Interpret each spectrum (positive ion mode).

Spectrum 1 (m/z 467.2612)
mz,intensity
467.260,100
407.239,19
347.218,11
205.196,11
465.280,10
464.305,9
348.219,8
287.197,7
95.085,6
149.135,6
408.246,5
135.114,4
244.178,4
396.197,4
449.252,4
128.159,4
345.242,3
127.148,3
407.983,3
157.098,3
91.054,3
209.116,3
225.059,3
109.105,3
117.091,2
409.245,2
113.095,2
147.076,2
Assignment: Ion formula probably C23H40NaO8+. A better scan would help confirm this. (p = 0.89). Observed at 6.4 min.
Peak formulas, by exact mass: 467.260: precursor; 345.242: C22H33O3+; 287.197: C17H28NaO2+; 225.059: C7H13O8+; 209.116: C12H17O3+; 147.076: C8H12NaO+; 127.148: C9H19+; 117.091: C6H13O2+; 113.095: C7H13O+; 95.085: C7H11+; 91.054: C7H7+

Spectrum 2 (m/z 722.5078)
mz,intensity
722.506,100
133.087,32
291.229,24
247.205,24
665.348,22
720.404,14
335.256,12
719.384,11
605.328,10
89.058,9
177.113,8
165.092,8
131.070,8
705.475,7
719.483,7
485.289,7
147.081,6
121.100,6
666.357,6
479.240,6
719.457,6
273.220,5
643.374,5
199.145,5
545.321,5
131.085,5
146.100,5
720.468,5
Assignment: The ion is C37H72NO12+. A better scan would help confirm this. (p = 0.93). Observed at 6.4 min.
Peak formulas, by exact mass: 722.506: precursor; 705.475: C37H69O12+ (loss of NH3); 485.289: C22H45O11+; 479.240: C22H39O11+; 335.256: C21H35O3+; 291.229: C19H31O2+; 273.220: C19H29O+; 247.205: C17H27O+; 199.145: C15H19+; 147.081: C10H11O+; 131.085: C10H11+; 131.070: C6H11O3+; 121.100: C9H13+; 89.058: C4H9O2+

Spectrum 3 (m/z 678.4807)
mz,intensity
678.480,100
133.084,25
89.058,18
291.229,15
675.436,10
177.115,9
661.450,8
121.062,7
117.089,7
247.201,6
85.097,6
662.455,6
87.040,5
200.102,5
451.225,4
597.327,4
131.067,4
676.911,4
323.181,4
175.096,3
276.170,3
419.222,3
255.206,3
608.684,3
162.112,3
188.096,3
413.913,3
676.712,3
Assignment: Ion formula probably C35H68NO11+. A better scan would help confirm this. (p = 0.85). Observed at 6.4 min.
Peak formulas, by exact mass: 678.480: precursor; 661.450: C35H65O11+ (loss of NH3); 419.222: C20H35O9+; 323.181: C18H27O5+; 291.229: C19H31O2+; 255.206: C19H27+; 247.201: C17H27O+; 175.096: C8H15O4+; 162.112: C7H16NO3+; 133.084: C6H13O3+; 121.062: C8H9O+; 117.089: C6H13O2+; 89.058: C4H9O2+

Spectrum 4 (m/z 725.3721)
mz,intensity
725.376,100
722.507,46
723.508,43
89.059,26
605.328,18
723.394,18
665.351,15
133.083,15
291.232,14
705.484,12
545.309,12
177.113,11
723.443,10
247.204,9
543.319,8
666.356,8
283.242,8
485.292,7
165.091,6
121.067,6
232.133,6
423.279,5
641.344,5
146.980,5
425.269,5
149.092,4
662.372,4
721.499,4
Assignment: Mass differences fit C2H4O2 to 665.351, C6H12O6 to 545.309. Small ions: 89.059 C4H9O2+. Observed at 6.4 min.

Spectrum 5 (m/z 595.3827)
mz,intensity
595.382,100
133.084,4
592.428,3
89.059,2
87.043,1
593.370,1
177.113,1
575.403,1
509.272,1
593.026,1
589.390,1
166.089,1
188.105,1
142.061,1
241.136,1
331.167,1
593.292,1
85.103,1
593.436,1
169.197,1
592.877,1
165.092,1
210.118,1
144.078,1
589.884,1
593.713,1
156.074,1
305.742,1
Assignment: Ion formula probably C31H56NaO9+. Another ion of the same compound would help confirm this. Observed at 6.4 min.

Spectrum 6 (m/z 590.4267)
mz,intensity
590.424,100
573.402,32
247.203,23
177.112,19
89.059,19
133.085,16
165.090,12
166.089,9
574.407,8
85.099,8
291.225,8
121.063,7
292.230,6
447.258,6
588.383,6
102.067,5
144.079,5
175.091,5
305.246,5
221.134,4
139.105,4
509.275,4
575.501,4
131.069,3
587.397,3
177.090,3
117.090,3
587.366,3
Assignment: Likely formula C31H56O9 ([M+NH4]+, ion C31H60NO9+). (p = 0.73). Observed at 6.4 min.
Possible structures for C31H56O9 [M+NH4]+ (probability): CCCCCCCCCc1ccc(OCCOCCOCCOCCOCCOCCOCCOCCO)cc1 (19%); CCCCCCC(C)(C)c1ccc(OCCOCCOCCOCCOCCOCCOCCOCCO)cc1 (10%); other (71%)
Peak formulas, by exact mass: 590.424: precursor; 447.258: C22H39O9+; 305.246: C20H33O2+; 247.203: C17H27O+; 177.090: C11H13O2+; 165.090: C10H13O2+; 131.069: C6H11O3+; 121.063: C8H9O+; 117.090: C6H13O2+; 85.099: C6H13+

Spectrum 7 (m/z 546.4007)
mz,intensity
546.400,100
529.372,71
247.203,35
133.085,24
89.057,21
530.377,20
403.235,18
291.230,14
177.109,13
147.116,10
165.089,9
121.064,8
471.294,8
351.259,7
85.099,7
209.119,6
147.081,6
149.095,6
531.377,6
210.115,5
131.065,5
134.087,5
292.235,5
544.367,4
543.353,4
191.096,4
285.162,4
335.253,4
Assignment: [M+NH4]+ of C29H52O8; a weak lead is CCCCCCCCCc1ccc(OCCOCCOCCOCCOCCOCCOCCO)cc1 or something close to it. (p = 0.52). Observed at 6.5 min.
Possible structures for C29H52O8 [M+NH4]+ (probability): CCCCCCC(C)(C)c1ccc(OCCOCCOCCOCCOCCOCCOCCO)cc1 (21%); CCCCCCCCCc1ccc(OCCOCCOCCOCCOCCOCCOCCO)cc1 (12%); other (67%)
Peak formulas, by exact mass: 546.400: precursor; 529.372: C29H53O8+ (loss of NH3); 291.230: C19H31O2+; 285.162: C22H21+; 247.203: C17H27O+; 165.089: C10H13O2+; 149.095: C10H13O+; 147.116: C11H15+; 121.064: C8H9O+; 85.099: C6H13+

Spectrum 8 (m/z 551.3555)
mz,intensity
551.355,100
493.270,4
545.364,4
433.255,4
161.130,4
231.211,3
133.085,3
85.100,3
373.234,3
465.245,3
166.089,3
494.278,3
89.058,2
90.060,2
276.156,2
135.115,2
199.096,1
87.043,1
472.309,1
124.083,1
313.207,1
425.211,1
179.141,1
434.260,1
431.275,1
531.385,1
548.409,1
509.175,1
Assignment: Likely formula C29H52O8 ([M+Na]+, ion C29H52NaO8+). Another ion of the same compound would help confirm this. (p = 0.84). Observed at 6.5 min.
Peak formulas, by exact mass: 551.355: precursor; 493.270: C25H42NaO8+ (loss of C4H10); 465.245: C23H38NaO8+ (loss of C6H14); 433.255: C23H38NaO6+; 425.211: C20H34NaO8+; 373.234: C21H34NaO4+; 231.211: C17H27+; 199.096: C10H15O4+; 179.141: C12H19O+; 135.115: C10H15+; 87.043: C4H7O2+; 85.100: C6H13+

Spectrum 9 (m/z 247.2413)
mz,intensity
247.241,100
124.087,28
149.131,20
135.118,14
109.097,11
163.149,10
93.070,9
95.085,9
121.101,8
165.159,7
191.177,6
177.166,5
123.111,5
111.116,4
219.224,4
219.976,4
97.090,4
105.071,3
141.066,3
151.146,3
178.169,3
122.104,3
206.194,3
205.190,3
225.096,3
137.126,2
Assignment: The ion is C18H31+. A better scan would help confirm this. Observed at 6.5 min.

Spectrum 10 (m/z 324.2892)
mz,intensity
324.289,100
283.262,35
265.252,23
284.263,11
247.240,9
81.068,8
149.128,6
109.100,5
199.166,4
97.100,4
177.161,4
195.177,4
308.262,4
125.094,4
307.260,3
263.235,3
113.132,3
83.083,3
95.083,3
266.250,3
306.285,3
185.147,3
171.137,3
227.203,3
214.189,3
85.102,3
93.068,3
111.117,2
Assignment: Ion formula probably C20H38NO2+. (p = 0.64). Observed at 6.5 min.
Peak formulas, by exact mass: 324.289: precursor; 307.260: C20H35O2+ (loss of NH3); 283.262: C18H35O2+ (loss of C2H3N); 265.252: C18H33O+ (loss of C2H5NO); 263.235: C18H31O+ (loss of C2H7NO); 247.240: C18H31+ (loss of C2H7NO2); 199.166: C12H23O2+; 177.161: C13H21+; 171.137: C10H19O2+; 125.094: C8H13O+; 113.132: C8H17+; 111.117: C8H15+; 109.100: C8H13+; 97.100: C7H13+; 95.083: C7H11+; 93.068: C7H9+; 85.102: C6H13+; 81.068: C6H9+

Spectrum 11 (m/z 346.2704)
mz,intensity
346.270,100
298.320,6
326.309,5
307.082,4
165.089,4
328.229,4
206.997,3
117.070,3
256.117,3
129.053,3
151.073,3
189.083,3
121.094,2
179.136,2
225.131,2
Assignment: Ion formula probably C22H36NO2+. A better scan would help confirm this. Observed at 6.5 min.

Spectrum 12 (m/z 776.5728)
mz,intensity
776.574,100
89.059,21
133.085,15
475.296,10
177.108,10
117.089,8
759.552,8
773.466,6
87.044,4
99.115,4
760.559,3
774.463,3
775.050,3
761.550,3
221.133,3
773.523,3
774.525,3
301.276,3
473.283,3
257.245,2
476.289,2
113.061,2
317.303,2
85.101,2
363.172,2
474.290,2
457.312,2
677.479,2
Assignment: Ion formula probably C38H82NO14+. A better scan would help confirm this. (p = 0.72). Observed at 6.5 min.
Possible structures for C38H78O14 [M+NH4]+ (probability): CCCCCCCCCCCCOCCOCCOCCOCCOCCOCCOCCOCCOCCOCCOCCOCCOCCO (32%); other (68%)
Peak formulas, by exact mass: 776.574: precursor; 677.479: C36H69O11+ (loss of C2H13NO3); 474.290: C20H44NO11+; 317.303: C19H41O3+; 257.245: C16H33O2+; 133.085: C6H13O3+; 117.089: C6H13O2+; 99.115: C7H15+; 89.059: C4H9O2+; 87.044: C4H7O2+; 85.101: C6H13+

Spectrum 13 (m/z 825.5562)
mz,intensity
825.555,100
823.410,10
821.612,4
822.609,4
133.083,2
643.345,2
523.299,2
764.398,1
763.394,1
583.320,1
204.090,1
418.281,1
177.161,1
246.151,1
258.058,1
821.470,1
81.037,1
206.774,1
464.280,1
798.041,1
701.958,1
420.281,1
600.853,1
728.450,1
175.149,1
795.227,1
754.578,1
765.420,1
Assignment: Ion formula probably C40H82NaO15+. Another ion of the same compound would help confirm this. Observed at 6.5 min.

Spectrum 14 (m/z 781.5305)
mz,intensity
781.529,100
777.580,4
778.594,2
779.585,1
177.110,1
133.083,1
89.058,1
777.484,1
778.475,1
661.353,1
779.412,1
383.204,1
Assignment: Ion formula probably C38H78NaO14+. Another ion of the same compound would help confirm this. Observed at 6.6 min.

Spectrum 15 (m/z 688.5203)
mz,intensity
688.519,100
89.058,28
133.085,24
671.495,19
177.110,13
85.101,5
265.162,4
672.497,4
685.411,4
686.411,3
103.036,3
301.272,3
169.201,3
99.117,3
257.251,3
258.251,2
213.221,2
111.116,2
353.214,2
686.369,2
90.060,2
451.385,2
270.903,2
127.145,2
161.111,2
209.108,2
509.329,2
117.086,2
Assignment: Likely formula C34H70O12 ([M+NH4]+, ion C34H74NO12+). (p = 0.84). Observed at 6.6 min.
Possible structures for C34H70O12 [M+NH4]+ (probability): CCCCCCCCCCCCOCCOCCOCCOCCOCCOCCOCCOCCOCCOCCOCCO (48%); other (52%)
Peak formulas, by exact mass: 688.519: precursor; 353.214: C16H33O8+; 301.272: C18H37O3+; 265.162: C12H25O6+; 213.221: C14H29O+; 177.110: C8H17O4+; 133.085: C6H13O3+; 111.116: C8H15+; 99.117: C7H15+; 89.058: C4H9O2+; 85.101: C6H13+

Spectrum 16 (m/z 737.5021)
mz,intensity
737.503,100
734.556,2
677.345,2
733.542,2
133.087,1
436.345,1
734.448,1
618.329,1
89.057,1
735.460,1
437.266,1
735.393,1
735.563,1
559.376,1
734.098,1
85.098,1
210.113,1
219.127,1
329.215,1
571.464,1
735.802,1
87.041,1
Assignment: Ion formula probably C36H74NaO13+. Another ion of the same compound would help confirm this. Observed at 6.6 min.

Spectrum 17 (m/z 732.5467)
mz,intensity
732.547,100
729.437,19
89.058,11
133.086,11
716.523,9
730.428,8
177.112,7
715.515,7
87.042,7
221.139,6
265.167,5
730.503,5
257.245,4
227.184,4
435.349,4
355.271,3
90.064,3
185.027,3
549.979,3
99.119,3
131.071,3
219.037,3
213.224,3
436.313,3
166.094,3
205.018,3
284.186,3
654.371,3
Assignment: Ion formula probably C36H78NO13+. (p = 0.74). Observed at 6.6 min.
Peak formulas, by exact mass: 732.547: precursor; 715.515: C36H75O13+ (loss of NH3); 257.245: C16H33O2+; 205.018: C3H9O10+; 185.027: C4H9O8+; 177.112: C8H17O4+; 133.086: C6H13O3+; 89.058: C4H9O2+; 87.042: C4H7O2+

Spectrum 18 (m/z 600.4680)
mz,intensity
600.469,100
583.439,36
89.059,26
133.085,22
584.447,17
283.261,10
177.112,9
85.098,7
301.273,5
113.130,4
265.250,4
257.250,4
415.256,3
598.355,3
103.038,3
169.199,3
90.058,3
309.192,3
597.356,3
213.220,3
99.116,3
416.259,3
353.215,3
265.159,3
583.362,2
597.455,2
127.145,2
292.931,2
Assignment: [M+NH4]+ of C30H62O10; probably Polidocanol, CCCCCCCCCCCCOCCOCCOCCOCCOCCOCCOCCOCCOCCO or a near isomer. (p = 0.79). Observed at 6.6 min.
Possible structures for C30H62O10 [M+NH4]+ (probability): Polidocanol, CCCCCCCCCCCCOCCOCCOCCOCCOCCOCCOCCOCCOCCO (47%); other (53%)
Peak formulas, by exact mass: 600.469: precursor; 583.439: C30H63O10+ (loss of NH3); 301.273: C18H37O3+; 283.261: C18H35O2+; 265.250: C18H33O+; 265.159: C19H21O+; 213.220: C14H29O+; 177.112: C8H17O4+; 133.085: C6H13O3+; 127.145: C9H19+; 103.038: C4H7O3+; 99.116: C7H15+; 89.059: C4H9O2+

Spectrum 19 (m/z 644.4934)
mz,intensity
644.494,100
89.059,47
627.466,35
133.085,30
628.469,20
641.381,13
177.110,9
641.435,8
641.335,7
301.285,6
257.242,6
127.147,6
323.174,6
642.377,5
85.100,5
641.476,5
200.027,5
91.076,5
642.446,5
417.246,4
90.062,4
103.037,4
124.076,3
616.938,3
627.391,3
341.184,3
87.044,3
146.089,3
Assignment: [M+NH4]+ of C32H66O11; a weak lead is CCCCCCCCCCCCOCCOCCOCCOCCOCCOCCOCCOCCOCCOCCO or something close to it. (p = 0.64). Observed at 6.6 min.
Possible structures for C32H66O11 [M+NH4]+ (probability): CCCCCCCCCCCCOCCOCCOCCOCCOCCOCCOCCOCCOCCOCCO (64%); other (36%)
Peak formulas, by exact mass: 644.494: precursor; 627.466: C32H67O11+ (loss of NH3); 301.285: C22H37+; 177.110: C8H17O4+; 133.085: C6H13O3+; 127.147: C9H19+; 103.037: C4H7O3+; 91.076: C4H11O2+; 89.059: C4H9O2+; 87.044: C4H7O2+; 85.100: C6H13+

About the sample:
Species: Homo sapiens
MS platform: maXis
Study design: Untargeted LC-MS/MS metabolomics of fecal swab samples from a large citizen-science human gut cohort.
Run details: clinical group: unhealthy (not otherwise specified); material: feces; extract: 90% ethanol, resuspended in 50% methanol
Title: AmericanGut3K dataset
Repository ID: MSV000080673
